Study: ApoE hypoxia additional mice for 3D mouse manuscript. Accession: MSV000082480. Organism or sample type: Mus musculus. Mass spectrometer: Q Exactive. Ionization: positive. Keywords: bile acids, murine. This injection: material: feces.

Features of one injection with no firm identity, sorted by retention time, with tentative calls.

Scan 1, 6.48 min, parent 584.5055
- 60.0449,102 = C2H6NO+
- 70.0655,107 = C4H8N+
- 115.0870,158
- 236.2376,999 = C16H30N+
- 237.2410,155
- 254.2481,101 = C16H32NO+
- 264.2690,314 = C18H34N+
- 265.2725,172
- 282.2796,126 = C18H36NO+
- 283.2830,136
Annotation: Likely the lipid Cer 38:5;O3 (C38H67NO4, [M+H-H2O]+). (p = 0.75)

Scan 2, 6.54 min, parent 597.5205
- 60.0449,139 = C2H6NO+
- 70.0655,478 = C4H8N+
- 81.0701,106 = C6H9+
- 95.0856,123 = C7H11+
- 115.0869,999 = C5H11N2O+
- 236.2374,125 = C16H30N+
- 237.2410,147
- 266.2856,104 = C18H36N+
- 284.2951,187 = C18H38NO+
- 337.2852,121 = C20H37N2O2+
Annotation: [M+H]+ of C35H68N2O5; a weak lead is 5-amino-2-(9-dodecanoyloxyoctadecanoylamino)pentanoic acid, CCCCCCCCCCCC(=O)OC(CCCCCCCCC)CCCCCCCC(=O)NC(CCCN)C(=O)O or something close to it. (p = 0.52)

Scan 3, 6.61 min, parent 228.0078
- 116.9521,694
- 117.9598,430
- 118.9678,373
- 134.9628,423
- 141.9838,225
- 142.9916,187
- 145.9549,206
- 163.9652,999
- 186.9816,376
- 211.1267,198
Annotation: Likely inorganic or metal-containing ion. (p = 0.80)

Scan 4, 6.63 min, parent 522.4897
- 82.0653,66 = C5H8N+
- 104.1072,61 = C5H14NO+
- 184.0739,104
- 236.2375,174 = C16H30N+
- 238.2532,97 = C16H32N+
- 250.2532,999 = C17H32N+
- 251.2566,184
- 262.2533,48 = C18H32N+
- 264.2689,36
- 268.2637,117 = C17H34NO+
Annotation: A weak lead: Cer 33:2;O2, C33H63NO3, [M+H]+. (p = 0.57)

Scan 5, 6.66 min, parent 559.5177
- 82.0653,68 = C5H8N+
- 224.2375,65 = C15H30N+
- 236.2375,999 = C16H30N+
- 237.2408,91
- 254.2480,121 = C16H32NO+
- 262.2532,50 = C18H32N+
- 264.2688,476 = C18H34N+
- 265.2721,57
- 282.2796,53 = C18H36NO+
- 559.5176,722 = C34H68N2NaO2+ (precursor)
Annotation: [M+Na]+ of C34H68N2O2; a weak lead is N-[2-(hexadecanoylamino)ethyl]hexadecanamide, CCCCCCCCCCCCCCCC(=O)NCCNC(=O)CCCCCCCCCCCCCCC or something close to it. Likely class: Fatty Acyls. Another ion of the same compound would help confirm this. (p = 0.59)

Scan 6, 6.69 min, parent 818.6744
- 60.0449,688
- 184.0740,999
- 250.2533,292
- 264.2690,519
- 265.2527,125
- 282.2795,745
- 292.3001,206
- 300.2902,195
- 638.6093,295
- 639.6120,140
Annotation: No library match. No confident formula. Precursor loses C6H12O6 to 638.6093. Small ions: 60.0449 C2H6NO+.

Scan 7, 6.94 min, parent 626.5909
- 61.0111,670 = C2H5S+
- 67.0546,254 = C5H7+
- 70.0655,239 = C4H8N+
- 81.0701,410 = C6H9+
- 95.0857,429 = C7H11+
- 109.1015,265 = C8H13+
- 266.2845,778 = C18H36N+
- 297.2614,409 = C19H37S+
- 314.2879,999 = C19H40NS+
- 332.2986,344 = C19H42NOS+
Annotation: Tentative composition C39H80NO2S+. (p = 0.59).
Structure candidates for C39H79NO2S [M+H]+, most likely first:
- 0.12 CCCCCCCCCCCCCCCCCCCC(=O)NC(CSC)C(O)CCCCCCCCCCCCCCC (in silico)
- 0.88 other

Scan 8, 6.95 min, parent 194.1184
- 58.0657,200 = C3H8N+ (C8H8O2 lost)
- 89.0598,329
- 112.0508,119
- 133.0865,88
- 135.0446,559 = C8H7O2+ (C3H9N lost)
- 136.0875,229
- 152.0823,144
- 152.1186,93
- 153.0773,114
- 194.1184,999 = C11H16NO2+ (precursor)
Annotation: Tentative composition C11H16NO2+. This scan alone may not settle the call. (p = 0.72)

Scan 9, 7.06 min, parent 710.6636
- 60.0449,139 = C2H6NO+
- 81.0701,59 = C6H9+
- 82.0653,72 = C5H8N+
- 95.0857,81 = C7H11+
- 252.2689,136 = C17H34N+
- 264.2690,999 = C18H34N+
- 265.2723,216
- 282.2795,223 = C18H36NO+
- 292.3003,233 = C20H38N+
- 310.3110,107 = C20H40NO+
Annotation: A weak lead: Cer 44:1;O4, C44H87NO5, [M+H]+. (p = 0.69)

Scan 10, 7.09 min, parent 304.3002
- 57.0704,31 = C4H9+
- 71.0858,18 = C5H11+
- 80.0497,246 = C5H6N+
- 81.0530,19
- 91.0543,37 = C7H7+
- 107.0494,10
- 113.0600,20
- 180.1023,11
- 212.2379,19 = C14H30N+ (C7H8 lost)
- 304.3002,999 = C21H38N+ (precursor)
Annotation: [M]+ of C21H38N; a weak lead is Benzododecinium, CCCCCCCCCCCC[N+](C)(C)Cc1ccccc1 or something close to it. (p = 0.68).
Structure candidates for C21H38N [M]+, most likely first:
- 0.34 Benzododecinium, CCCCCCCCCCCC[N+](C)(C)Cc1ccccc1
- 0.06 Cetylpyridinium, CCCCCCCCCCCCCCCC[n+]1ccccc1
- 0.60 other

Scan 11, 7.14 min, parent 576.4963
- 57.0704,62 = C4H9+
- 59.0496,52 = C3H7O+
- 71.0859,72 = C5H11+
- 81.0702,43 = C6H9+
- 236.2375,160 = C16H30N+
- 264.2689,102 = C18H34N+
- 266.2845,38 = C18H36N+
- 278.2845,98 = C19H36N+
- 282.2796,90 = C18H36NO+
- 576.4968,999 = C34H67NNaO4+ (precursor)
Annotation: A weak lead: Cer 34:1;O3, C34H67NO4, [M+Na]+. Another ion of the same compound would help confirm this. (p = 0.60)

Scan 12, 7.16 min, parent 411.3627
- 62.0605,90
- 69.0703,93 = C5H9+
- 81.0701,336 = C6H9+
- 83.0858,110 = C6H11+
- 93.0699,82 = C7H9+
- 95.0856,148 = C7H11+
- 109.1015,143 = C8H13+
- 135.1174,71 = C10H15+
- 163.1483,72 = C12H19+
- 411.3627,999 = C29H47O+ (precursor)
Annotation: Tentative composition C29H47O+. Likely class: Steroids and steroid derivatives. (p = 0.88).
Structure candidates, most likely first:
- 0.25 Stigmasta-3,5-dien-7-one, CCC(CCC(C)C1CCC2C3C(=O)C=C4C=CCCC4(C)C3CCC12C)C(C)C as [M+H]+
- 0.12 CCC(CCC(C)C1CCC2C3CC=C4CC(=O)C=CC4(C)C3CCC12C)C(C)C as [M+H]+
- 0.06 CCC(CCC(C)C1CCC2C3CC(=O)C4=CC=CCC4(C)C3CCC12C)C(C)C as [M+H]+
- 0.03 CCC(CCC(C)C1CCC2C3C(=O)C=C4CC(O)CCC4(C)C3CCC12C)C(C)C as [M+H-H2O]+
- 0.54 other

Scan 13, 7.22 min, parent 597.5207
- 70.0655,447 = C4H8N+
- 83.0857,41 = C6H11+
- 115.0869,999 = C5H11N2O+
- 116.0709,100 = C5H10NO2+
- 116.0903,50
- 282.2795,54 = C18H36NO+
- 337.2853,104 = C20H37N2O2+
- 351.3008,57 = C21H39N2O2+
- 355.2958,64 = C20H39N2O3+
- 597.5207,64 = C35H69N2O5+ (precursor)
Annotation: Ion C35H69N2O5+, likely [M+H]+ of C35H68N2O5; structure open. Likely class: Carboxylic acids and derivatives. (p = 0.97).
Structure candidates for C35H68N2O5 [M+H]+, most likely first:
- 0.10 CCCCCCCCCCCCC(CC(=O)NC(CCCN)C(=O)O)OC(=O)CCCCCCCCCCCC(C)C (in silico)
- 0.05 CC(C)CCCCCCCCCCCC(=O)OC(CCCCCCCCCC(C)C)CC(=O)NC(CCCN)C(=O)O (in silico)
- 0.03 CCCCCCCCCCCCCCC(=O)OC(CCCCCCC)CCCCCCC(=O)NC(CCCN)C(=O)O
- 0.03 5-amino-2-(9-undecanoyloxynonadecanoylamino)pentanoic acid, CCCCCCCCCCC(=O)OC(CCCCCCCCCC)CCCCCCCC(=O)NC(CCCN)C(=O)O
- 0.79 other

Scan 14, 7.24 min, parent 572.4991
- 60.0449,270 = C2H6NO+
- 104.1071,45 = C5H14NO+
- 252.2683,44 = C17H34N+
- 264.2688,172 = C18H34N+
- 265.2722,96
- 282.2794,193 = C18H36NO+
- 283.2826,41
- 300.2897,53 = C18H38NO2+
- 554.5127,86
- 572.5018,999 = C35H67NNaO3+ (precursor)
Annotation: A weak lead: Cer 35:2;O2, C35H67NO3, [M+Na]+. Another ion of the same compound would help confirm this. (p = 0.52)

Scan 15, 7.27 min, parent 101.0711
- 59.0609,999 = C2H7N2+ (C2H2O lost)
- 60.0449,231 = C2H6NO+ (C2H3N lost)
- 101.0712,45 = C4H9N2O+ (precursor)
Annotation: Ion C4H9N2O+, likely [M+H]+ of C4H8N2O; structure open. (p = 0.82).
Structure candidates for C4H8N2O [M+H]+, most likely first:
- 0.10 N-(1-aminoethylidene)acetamide, CC(=O)N=C(C)N
- 0.05 N-(methyliminomethyl)acetamide, CN=CNC(C)=O
- 0.85 other

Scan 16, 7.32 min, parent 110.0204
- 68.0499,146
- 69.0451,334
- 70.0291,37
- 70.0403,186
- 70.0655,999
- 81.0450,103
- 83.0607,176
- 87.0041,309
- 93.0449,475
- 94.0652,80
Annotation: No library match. No confident formula.

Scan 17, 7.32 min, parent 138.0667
- 56.0136,190 = C2H2NO+ (C4H6N2 lost)
- 56.0500,120 = C3H6N+ (C3H2N2O lost)
- 58.0293,257 = C2H4NO+ (C4H4N2 lost)
- 97.0398,135 = C4H5N2O+ (C2H3N lost)
- 97.0761,223
- 98.0476,999
- 98.0715,413
- 99.0555,194 = C4H7N2O+ (C2HN lost)
- 122.0717,147
- 138.0669,171 = C6H8N3O+ (precursor)
Annotation: Tentative composition C6H8N3O+. This spectrum alone may not be enough to confirm it. (p = 0.74)

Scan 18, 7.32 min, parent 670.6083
- 57.0704,48 = C4H9+
- 60.0449,320 = C2H6NO+
- 81.0701,51 = C6H9+
- 95.0856,64 = C7H11+
- 264.2689,123 = C18H34N+
- 282.2796,225 = C18H36NO+
- 283.2829,54
- 300.2900,72 = C18H38NO2+
- 652.6198,69
- 670.6121,999 = C42H81NNaO3+ (precursor)
Annotation: Likely the lipid Cer 42:2;O2 (C42H81NO3, [M+Na]+). Another ion of the same compound would help confirm this. (p = 0.75)

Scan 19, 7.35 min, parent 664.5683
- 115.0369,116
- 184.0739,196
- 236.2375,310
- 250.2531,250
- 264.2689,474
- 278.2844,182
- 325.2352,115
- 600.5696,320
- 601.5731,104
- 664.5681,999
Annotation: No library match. No confident formula.

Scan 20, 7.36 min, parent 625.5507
- 70.0655,442 = C4H8N+
- 81.0701,73 = C6H9+
- 95.0856,66 = C7H11+
- 115.0869,999 = C5H11N2O+
- 116.0709,106 = C5H10NO2+
- 266.2853,79 = C18H36N+
- 314.2878,84
- 365.3166,165 = C22H41N2O2+
- 383.3272,109 = C22H43N2O3+
- 625.5512,63 = C37H73N2O5+ (precursor)
Annotation: Ion C37H73N2O5+, likely [M+H]+ of C37H72N2O5; structure open. (p = 0.96).
Structure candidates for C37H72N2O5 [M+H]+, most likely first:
- 0.15 Ornithine-containing lipid, CC(C)CCCCCCCCCCCC(=O)OC(CCCCCCCCCCCC(C)C)CC(=O)NC(CCCN)C(=O)O
- 0.06 CCCCCCCCCCCCCCC(CC(=O)NC(CCCN)C(=O)O)OC(=O)CCCCCCCCCCCC(C)C (in silico)
- 0.03 CCCCCCCCCCCCCCC(=O)OC(CCCCCCCCCCCCCC)CC(=O)NC(CCCN)C(=O)O (in silico)
- 0.76 other

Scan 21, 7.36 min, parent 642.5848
- 81.0701,335 = C6H9+
- 90.0373,562 = C3H8NS+
- 95.0856,372 = C7H11+
- 264.2689,480 = C18H34N+
- 266.2845,994 = C18H36N+
- 282.2793,283 = C18H36NO+
- 312.2722,560 = C19H38NS+
- 348.2933,962 = C19H42NO2S+
- 578.5876,999 = C38H76NO2+ (CH4OS lost)
- 579.5908,490
Annotation: Ion C39H80NO3S+, likely [M+H]+ of C39H79NO3S; structure open. (p = 0.82)

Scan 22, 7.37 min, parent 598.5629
- 61.0111,845 = C2H5S+
- 67.0546,319 = C5H7+
- 70.0655,619 = C4H8N+
- 81.0701,541 = C6H9+
- 95.0856,528 = C7H11+
- 109.1015,329 = C8H13+
- 115.0869,909
- 266.2845,816 = C18H36N+
- 297.2614,397 = C19H37S+
- 314.2878,999 = C19H40NS+
Annotation: Tentative composition C37H76NO2S+. (p = 0.62)

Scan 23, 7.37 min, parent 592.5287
- 142.9390,200
- 236.2376,184 = C16H30N+
- 264.2687,181 = C18H34N+
- 282.2794,80 = C18H36NO+
- 292.3000,114 = C20H38N+
- 309.3264,141
- 310.3108,435 = C20H40NO+
- 327.3374,97
- 344.1709,103
- 592.5280,999 = C35H71NNaO4+ (precursor)
Annotation: Likely the lipid Cer 35:0;O3 (C35H71NO4, [M+Na]+). Another ion of the same compound would help confirm this. (p = 0.82)

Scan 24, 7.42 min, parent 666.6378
- 60.0449,221 = C2H6NO+
- 81.0701,114 = C6H9+
- 95.0857,123 = C7H11+
- 224.2376,125 = C15H30N+
- 236.2376,813 = C16H30N+
- 250.2533,252 = C17H32N+
- 252.2690,224 = C17H34N+
- 264.2690,999 = C18H34N+
- 265.2724,209
- 282.2794,147 = C18H36NO+
Annotation: Tentative composition C42H84NO4+. This scan alone may not settle the call. (p = 0.64)

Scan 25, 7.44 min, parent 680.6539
- 60.0449,46 = C2H6NO+
- 81.0701,44 = C6H9+
- 82.0653,69 = C5H8N+
- 95.0856,43 = C7H11+
- 184.0740,59
- 238.2532,154 = C16H32N+
- 250.2532,999 = C17H32N+
- 251.2567,182
- 264.2689,153 = C18H34N+
- 268.2638,150 = C17H34NO+
Annotation: Ion C43H86NO4+, likely [M+H]+ of C43H85NO4; structure open. (p = 0.80)

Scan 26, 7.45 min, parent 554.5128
- 60.0449,539 = C2H6NO+
- 81.0701,238 = C6H9+
- 95.0857,245 = C7H11+
- 238.2533,214 = C16H32N+
- 252.2690,233 = C17H34N+
- 256.2638,631 = C16H34NO+
- 264.2689,999 = C18H34N+
- 282.2796,340 = C18H36NO+
- 494.4938,377 = C32H64NO2+ (C2H4O2 lost)
- 538.5213,311
Annotation: Likely the lipid Cer 34:1;O3 (C34H67NO4, [M+H]+). (p = 0.72)

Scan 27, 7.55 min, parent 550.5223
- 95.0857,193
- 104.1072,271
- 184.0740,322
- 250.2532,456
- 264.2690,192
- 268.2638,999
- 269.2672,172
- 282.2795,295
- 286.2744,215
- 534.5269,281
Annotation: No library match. No confident formula. Small ions: 104.1072 C5H14NO+, 95.0857 C7H11+. Possible markers: 104.1072 (choline).

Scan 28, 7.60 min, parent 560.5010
- 57.0704,47 = C4H9+
- 59.0496,91 = C3H7O+
- 71.0859,48 = C5H11+
- 85.1014,51 = C6H13+
- 117.0914,25 = C6H13O2+
- 236.2376,20 = C16H30N+
- 250.2533,15 = C17H32N+
- 264.2686,43 = C18H34N+
- 282.2795,10 = C18H36NO+
- 560.5007,999 = C34H67NNaO3+ (precursor)
Annotation: Tentative composition C34H67NNaO3+. (p = 0.71)

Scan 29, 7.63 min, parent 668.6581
- 57.0704,112 = C4H9+
- 60.0449,999 = C2H6NO+
- 71.0859,97 = C5H11+
- 81.0701,113 = C6H9+
- 95.0857,136 = C7H11+
- 264.2690,378 = C18H34N+
- 282.2795,468 = C18H36NO+
- 300.2900,232 = C18H38NO2+
- 650.6457,184 = C42H84NO3+ (H2O lost)
- 651.6494,95
Annotation: Likely the lipid Cer 42:0;O3 (C42H85NO4, [M+H]+). (p = 0.73)

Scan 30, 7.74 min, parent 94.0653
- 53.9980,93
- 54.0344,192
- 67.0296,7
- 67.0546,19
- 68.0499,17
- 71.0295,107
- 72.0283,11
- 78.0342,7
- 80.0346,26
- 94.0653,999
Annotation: Tentative composition C6H8N+.

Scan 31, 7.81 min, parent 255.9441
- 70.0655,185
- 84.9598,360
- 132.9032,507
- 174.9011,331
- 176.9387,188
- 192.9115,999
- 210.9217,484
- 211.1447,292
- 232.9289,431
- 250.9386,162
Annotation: Likely inorganic or metal-containing ion. (p = 0.80)

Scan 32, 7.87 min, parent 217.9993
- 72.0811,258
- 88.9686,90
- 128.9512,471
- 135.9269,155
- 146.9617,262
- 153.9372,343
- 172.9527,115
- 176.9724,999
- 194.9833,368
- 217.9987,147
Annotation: Likely inorganic or metal-containing ion. (p = 0.80)

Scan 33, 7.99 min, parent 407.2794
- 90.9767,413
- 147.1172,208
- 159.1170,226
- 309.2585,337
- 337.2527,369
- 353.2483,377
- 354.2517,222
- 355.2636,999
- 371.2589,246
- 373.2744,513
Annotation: The ion is C24H39O5+.

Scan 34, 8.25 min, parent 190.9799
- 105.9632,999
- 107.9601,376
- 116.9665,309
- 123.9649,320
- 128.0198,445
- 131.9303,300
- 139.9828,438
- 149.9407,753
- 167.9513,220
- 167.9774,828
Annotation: Likely inorganic or metal-containing ion. (p = 0.80)
